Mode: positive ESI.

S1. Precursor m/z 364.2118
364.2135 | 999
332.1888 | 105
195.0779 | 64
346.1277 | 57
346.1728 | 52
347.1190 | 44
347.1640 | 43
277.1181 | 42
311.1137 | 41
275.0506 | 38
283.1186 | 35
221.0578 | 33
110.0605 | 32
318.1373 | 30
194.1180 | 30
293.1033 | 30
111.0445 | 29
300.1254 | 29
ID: Ion formula probably C20H30NO5+. This scan alone may not settle the call. tR 3.5 min.

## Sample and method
Source given for the study: environmental samples
MS platform: Q Exactive
Setting: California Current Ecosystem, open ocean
Material: seawater dissolved organic matter
Extract: solid-phase extraction, PPL cartridge
Project: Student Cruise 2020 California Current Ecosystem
